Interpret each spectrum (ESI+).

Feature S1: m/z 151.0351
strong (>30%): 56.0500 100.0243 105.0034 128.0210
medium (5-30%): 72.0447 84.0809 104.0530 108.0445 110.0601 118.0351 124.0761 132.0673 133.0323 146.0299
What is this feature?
By mass alone: 72.0447 C3H6NO+. Eluted at 1.0 min.

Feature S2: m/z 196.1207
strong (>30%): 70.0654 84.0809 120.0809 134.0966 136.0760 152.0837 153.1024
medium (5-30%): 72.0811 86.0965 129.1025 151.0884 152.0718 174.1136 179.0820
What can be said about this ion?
By mass alone: 134.0966 C9H12N+, 120.0809 C8H10N+, 86.0965 C5H12N+, 72.0811 C4H10N+. Possible markers: 120.0809 (phenylalanine immonium), 86.0965 (leucine or isoleucine immonium). Eluted at 1.1 min.

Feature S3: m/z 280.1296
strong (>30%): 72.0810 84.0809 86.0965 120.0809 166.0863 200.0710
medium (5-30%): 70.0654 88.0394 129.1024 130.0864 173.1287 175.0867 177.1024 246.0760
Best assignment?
[M+H]+ of C13H17N3O4; a weak lead is asparaginyl-phenylalanine, NC(=O)CC(N)C(=O)NC(Cc1ccccc1)C(=O)O or something close to it. Eluted at 1.1 min.
Candidates for C13H17N3O4 [M+H]+, with the chance of each: 0.69 asparaginyl-phenylalanine, NC(=O)CC(N)C(=O)NC(Cc1ccccc1)C(=O)O; 0.31 not listed
Assigned peaks: m/z 200.0710 C12H10NO2+ (CH8N2O2 lost); m/z 177.1024 C10H13N2O+; m/z 175.0867 C10H11N2O+; m/z 166.0863 C9H12NO2+; m/z 130.0864 C6H12NO2+; m/z 129.1024 C6H13N2O+; m/z 120.0809 C8H10N+; m/z 88.0394 C3H6NO2+; m/z 86.0965 C5H12N+; m/z 84.0809 C5H10N+; m/z 72.0810 C4H10N+; m/z 70.0654 C4H8N+

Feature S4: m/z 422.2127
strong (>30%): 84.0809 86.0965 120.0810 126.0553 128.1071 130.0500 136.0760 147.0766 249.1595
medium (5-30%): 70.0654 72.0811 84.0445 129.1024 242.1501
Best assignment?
Mass differences fit C6H12O6 to 242.1501. By mass alone: 130.0500 C5H8NO3+, 120.0810 C8H10N+, 86.0965 C5H12N+, 84.0809 C5H10N+, 84.0445 C4H6NO+, 72.0811 C4H10N+, 70.0654 C4H8N+. Possible markers: 120.0810 (phenylalanine immonium), 86.0965 (leucine or isoleucine immonium), 84.0809 (lysine or pipecolate immonium). Eluted at 1.1 min.

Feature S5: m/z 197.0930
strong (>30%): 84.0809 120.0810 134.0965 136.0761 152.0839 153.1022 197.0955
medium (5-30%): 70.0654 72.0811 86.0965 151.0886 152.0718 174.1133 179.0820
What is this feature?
Tentative composition C9H13N2O3+. Eluted at 1.1 min.
Assigned peaks: m/z 179.0820 C9H11N2O2+ (H2O lost); m/z 153.1022 C8H13N2O+ (CO2 lost); m/z 152.0718 C8H10NO2+ (CH3NO lost); m/z 136.0761 C8H10NO+ (CH3NO2 lost); m/z 120.0810 C8H10N+ (CH3NO3 lost); m/z 84.0809 C5H10N+; m/z 72.0811 C4H10N+; m/z 70.0654 C4H8N+

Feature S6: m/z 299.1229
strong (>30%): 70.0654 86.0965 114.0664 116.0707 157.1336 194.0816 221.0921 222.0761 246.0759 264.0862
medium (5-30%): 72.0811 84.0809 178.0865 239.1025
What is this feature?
Tentative composition C13H19N2O6+. Eluted at 1.1 min.
Candidates for C13H15NO6 [M+NH4]+, with the chance of each: 0.16 O=C(O)CCc1cc(O)c2n(c1=O)C(C(=O)O)CCC2; 0.84 not listed
Assigned peaks: m/z 264.0862 C13H14NO5+ (H2O + NH3 lost); m/z 246.0759 C13H12NO4+ (2 H2O + NH3 lost); m/z 239.1025 C11H15N2O4+ (C2H4O2 lost); m/z 222.0761 C11H12NO4+ (C2H7NO2 lost); m/z 221.0921 C11H13N2O3+ (C2H6O3 lost); m/z 194.0816 C10H12NO3+; m/z 178.0865 C10H12NO2+; m/z 116.0707 C5H10NO2+; m/z 86.0965 C5H12N+; m/z 84.0809 C5H10N+; m/z 72.0811 C4H10N+; m/z 70.0654 C4H8N+

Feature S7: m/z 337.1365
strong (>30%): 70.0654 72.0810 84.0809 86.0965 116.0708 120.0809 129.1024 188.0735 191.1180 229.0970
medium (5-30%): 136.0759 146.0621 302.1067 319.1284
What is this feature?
Likely formula C16H20N2O6 ([M+H]+, ion C16H21N2O6+). Likely class: Carboxylic acids and derivatives. Eluted at 1.1 min.
Assigned peaks: m/z 319.1284 C16H19N2O5+ (H2O lost); m/z 229.0970 C13H13N2O2+; m/z 191.1180 C11H15N2O+; m/z 136.0759 C8H10NO+; m/z 129.1024 C6H13N2O+; m/z 120.0809 C8H10N+; m/z 116.0708 C5H10NO2+; m/z 86.0965 C5H12N+; m/z 84.0809 C5H10N+; m/z 72.0810 C4H10N+; m/z 70.0654 C4H8N+

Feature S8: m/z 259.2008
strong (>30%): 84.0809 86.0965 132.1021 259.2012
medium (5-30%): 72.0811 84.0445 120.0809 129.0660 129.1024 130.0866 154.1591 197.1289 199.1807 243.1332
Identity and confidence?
Likely formula C13H26N2O3 ([M+H]+, ion C13H27N2O3+). Likely class: Carboxylic acids and derivatives. Eluted at 1.1 min.
Assigned peaks: m/z 259.2012 C13H27N2O3+ precursor; m/z 199.1807 C11H23N2O+ (C2H4O2 lost); m/z 197.1289 C10H17N2O2+ (C3H10O lost); m/z 154.1591 C10H20N+; m/z 132.1021 C6H14NO2+; m/z 130.0866 C6H12NO2+; m/z 129.1024 C6H13N2O+; m/z 129.0660 C5H9N2O2+; m/z 120.0809 C8H10N+; m/z 86.0965 C5H12N+; m/z 84.0809 C5H10N+; m/z 84.0445 C4H6NO+; m/z 72.0811 C4H10N+

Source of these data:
Source: Mus musculus
MS platform: Q-Exactive
Preparation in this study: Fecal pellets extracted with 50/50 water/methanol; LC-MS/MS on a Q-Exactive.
Extract: 50/50 water/methanol
Treatment: intermittent hypoxia (IHH)
Time: collection 1
Genotype: LDLR knockout
Latitude and longitude as deposited: 32.84 N, 117.26 W
Dose: 8 weeks
Cage: 2
Medium: high-fat diet
Setting: In chamber
Material: feces
Study: Mouse Fecal Metabolites
Accession: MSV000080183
